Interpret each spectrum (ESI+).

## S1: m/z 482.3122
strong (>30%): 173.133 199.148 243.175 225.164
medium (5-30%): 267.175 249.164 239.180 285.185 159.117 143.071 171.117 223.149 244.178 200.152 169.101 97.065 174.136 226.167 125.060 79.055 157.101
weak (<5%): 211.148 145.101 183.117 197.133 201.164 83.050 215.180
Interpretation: Small ions: 173.133 C13H17+, 171.117 C13H15+, 169.101 C13H13+, 159.117 C12H15+, 157.101 C12H13+, 143.071 C7H11O3+, 125.060 C7H9O2+, 97.065 C6H9O+. RT = 44.6 min

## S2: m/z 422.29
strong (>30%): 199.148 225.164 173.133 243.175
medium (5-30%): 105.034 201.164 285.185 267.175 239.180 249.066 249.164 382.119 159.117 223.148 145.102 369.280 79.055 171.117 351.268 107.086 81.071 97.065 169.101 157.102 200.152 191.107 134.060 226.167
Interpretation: Small ions: 173.133 C13H17+, 171.117 C13H15+, 169.101 C13H13+, 159.117 C12H15+, 157.102 C12H13+, 145.102 C11H13+, 107.086 C8H11+, 97.065 C6H9O+. RT = 44.6 min

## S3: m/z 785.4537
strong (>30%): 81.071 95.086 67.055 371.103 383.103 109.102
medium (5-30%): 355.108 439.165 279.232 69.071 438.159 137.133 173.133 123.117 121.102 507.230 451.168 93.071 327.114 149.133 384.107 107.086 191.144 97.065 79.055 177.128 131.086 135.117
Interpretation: Small ions: 173.133 C13H17+, 149.133 C11H17+, 137.133 C10H17+, 135.117 C10H15+, 131.086 C10H11+, 123.117 C9H15+, 121.102 C9H13+, 109.102 C8H13+, 107.086 C8H11+. RT = 44.6 min

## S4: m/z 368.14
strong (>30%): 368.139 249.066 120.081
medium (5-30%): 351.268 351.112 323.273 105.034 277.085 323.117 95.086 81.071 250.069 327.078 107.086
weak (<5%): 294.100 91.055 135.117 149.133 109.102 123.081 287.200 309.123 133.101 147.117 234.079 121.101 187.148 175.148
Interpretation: Small ions: 149.133 C11H17+, 147.117 C11H15+, 135.117 C10H15+, 133.101 C10H13+, 123.081 C8H11O+, 121.101 C9H13+, 120.081 C8H10N+, 109.102 C8H13+, 107.086 C8H11+, 95.086 C7H11+, 91.055 C7H7+. Possible markers: 120.081 (phenylalanine immonium). RT = 44.7 min

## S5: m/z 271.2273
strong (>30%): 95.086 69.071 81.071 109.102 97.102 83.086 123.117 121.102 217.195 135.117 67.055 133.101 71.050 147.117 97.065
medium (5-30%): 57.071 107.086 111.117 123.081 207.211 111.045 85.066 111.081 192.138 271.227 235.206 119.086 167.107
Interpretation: Small ions: 123.117 C9H15+, 111.117 C8H15+, 111.081 C7H11O+, 109.102 C8H13+, 97.102 C7H13+, 97.065 C6H9O+, 95.086 C7H11+. RT = 44.7 min

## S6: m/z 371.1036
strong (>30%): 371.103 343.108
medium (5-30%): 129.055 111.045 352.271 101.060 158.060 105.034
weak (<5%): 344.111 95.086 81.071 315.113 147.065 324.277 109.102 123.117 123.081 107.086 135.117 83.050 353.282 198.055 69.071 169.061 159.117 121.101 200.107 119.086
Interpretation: Reads as metal adduct ion. RT = 44.7 min

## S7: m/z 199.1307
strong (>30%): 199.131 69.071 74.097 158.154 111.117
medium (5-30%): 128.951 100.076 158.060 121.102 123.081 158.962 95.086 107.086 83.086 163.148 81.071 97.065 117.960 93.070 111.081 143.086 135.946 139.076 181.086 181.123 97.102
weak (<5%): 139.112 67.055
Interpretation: Small ions: 139.076 C8H11O2+, 123.081 C8H11O+. RT = 44.7 min

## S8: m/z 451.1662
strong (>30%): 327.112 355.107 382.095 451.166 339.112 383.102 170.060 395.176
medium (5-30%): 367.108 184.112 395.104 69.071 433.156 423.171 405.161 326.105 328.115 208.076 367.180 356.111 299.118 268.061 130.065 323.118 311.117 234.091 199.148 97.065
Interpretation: Small ions: 130.065 C9H8N+, 97.065 C6H9O+. RT = 44.7 min

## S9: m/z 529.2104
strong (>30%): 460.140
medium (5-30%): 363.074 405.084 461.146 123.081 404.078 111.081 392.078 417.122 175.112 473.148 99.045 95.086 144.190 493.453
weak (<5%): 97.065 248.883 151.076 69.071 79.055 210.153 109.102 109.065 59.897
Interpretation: Small ions: 123.081 C8H11O+, 111.081 C7H11O+, 99.045 C5H7O2+, 95.086 C7H11+. RT = 44.8 min

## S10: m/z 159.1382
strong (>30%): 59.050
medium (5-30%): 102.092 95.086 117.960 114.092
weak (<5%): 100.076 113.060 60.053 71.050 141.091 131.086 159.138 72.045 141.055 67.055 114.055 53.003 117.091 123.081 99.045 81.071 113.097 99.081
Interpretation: Small ions: 114.092 C6H12NO+, 102.092 C5H12NO+. RT = 44.8 min

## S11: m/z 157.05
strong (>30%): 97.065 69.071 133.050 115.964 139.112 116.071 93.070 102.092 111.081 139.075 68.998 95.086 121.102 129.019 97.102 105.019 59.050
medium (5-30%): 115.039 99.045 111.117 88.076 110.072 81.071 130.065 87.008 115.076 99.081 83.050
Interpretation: Small ions: 129.019 C5H5O4+, 115.039 C5H7O3+, 105.019 C3H5O4+, 99.045 C5H7O2+, 97.065 C6H9O+. RT = 44.8 min

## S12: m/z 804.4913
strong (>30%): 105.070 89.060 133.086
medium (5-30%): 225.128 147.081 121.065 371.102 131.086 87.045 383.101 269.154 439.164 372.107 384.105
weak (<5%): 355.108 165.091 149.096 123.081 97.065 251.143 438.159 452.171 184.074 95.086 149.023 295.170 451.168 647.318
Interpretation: Small ions: 133.086 C6H13O3+, 131.086 C10H11+, 121.065 C8H9O+, 105.070 C8H9+, 87.045 C4H7O2+. Possible markers: 133.086 (polyethylene glycol unit). RT = 44.8 min

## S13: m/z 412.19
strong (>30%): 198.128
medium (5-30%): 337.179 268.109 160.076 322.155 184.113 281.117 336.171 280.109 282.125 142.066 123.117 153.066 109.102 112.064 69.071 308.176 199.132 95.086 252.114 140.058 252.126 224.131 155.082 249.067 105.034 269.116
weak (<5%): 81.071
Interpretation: Small ions: 155.082 C7H11N2O2+, 153.066 C7H9N2O2+, 142.066 C10H8N+, 123.117 C9H15+, 109.102 C8H13+. RT = 44.8 min

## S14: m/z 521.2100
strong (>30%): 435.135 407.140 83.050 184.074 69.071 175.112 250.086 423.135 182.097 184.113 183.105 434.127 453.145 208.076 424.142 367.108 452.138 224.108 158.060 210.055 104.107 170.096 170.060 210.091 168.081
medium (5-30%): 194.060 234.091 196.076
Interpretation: Small ions: 170.096 C12H12N+, 104.107 C5H14NO+. Possible markers: 104.107 (choline). RT = 44.8 min

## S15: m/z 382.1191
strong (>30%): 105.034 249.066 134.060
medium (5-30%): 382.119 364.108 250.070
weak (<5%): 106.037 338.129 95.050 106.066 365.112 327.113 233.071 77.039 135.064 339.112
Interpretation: Not annotated. RT = 44.8 min

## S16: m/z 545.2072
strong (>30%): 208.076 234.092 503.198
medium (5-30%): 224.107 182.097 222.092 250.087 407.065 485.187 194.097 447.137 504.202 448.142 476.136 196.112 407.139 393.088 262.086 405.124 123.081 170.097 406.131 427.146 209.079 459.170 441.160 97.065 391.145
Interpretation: Small ions: 170.097 C12H12N+, 123.081 C8H11O+, 97.065 C6H9O+. RT = 44.8 min

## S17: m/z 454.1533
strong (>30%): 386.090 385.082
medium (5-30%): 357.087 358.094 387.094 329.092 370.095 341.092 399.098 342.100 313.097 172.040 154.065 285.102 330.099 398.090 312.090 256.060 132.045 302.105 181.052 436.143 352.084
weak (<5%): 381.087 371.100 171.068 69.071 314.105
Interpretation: Reads as metal adduct ion. RT = 44.9 min

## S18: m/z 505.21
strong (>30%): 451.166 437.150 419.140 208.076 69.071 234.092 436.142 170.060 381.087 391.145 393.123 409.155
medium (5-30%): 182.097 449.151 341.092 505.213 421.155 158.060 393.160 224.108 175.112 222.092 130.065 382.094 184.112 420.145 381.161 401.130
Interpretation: Small ions: 130.065 C9H8N+. Possible markers: 130.065 (indole methylene). RT = 44.9 min

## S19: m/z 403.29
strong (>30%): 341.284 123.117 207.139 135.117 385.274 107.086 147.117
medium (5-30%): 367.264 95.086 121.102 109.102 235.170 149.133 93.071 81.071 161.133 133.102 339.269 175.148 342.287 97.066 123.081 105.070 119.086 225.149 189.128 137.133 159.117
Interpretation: Small ions: 161.133 C12H17+, 159.117 C12H15+, 149.133 C11H17+, 147.117 C11H15+, 137.133 C10H17+, 135.117 C10H15+, 133.102 C10H13+, 123.117 C9H15+, 123.081 C8H11O+, 121.102 C9H13+, 119.086 C9H11+, 109.102 C8H13+, 107.086 C8H11+, 105.070 C8H9+. RT = 44.9 min

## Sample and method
Source: Aspergillus terreus
Mass spectrometer: Q Exactive
Project: FAC-MS A terreus
Tags: FAC-MS
Accession: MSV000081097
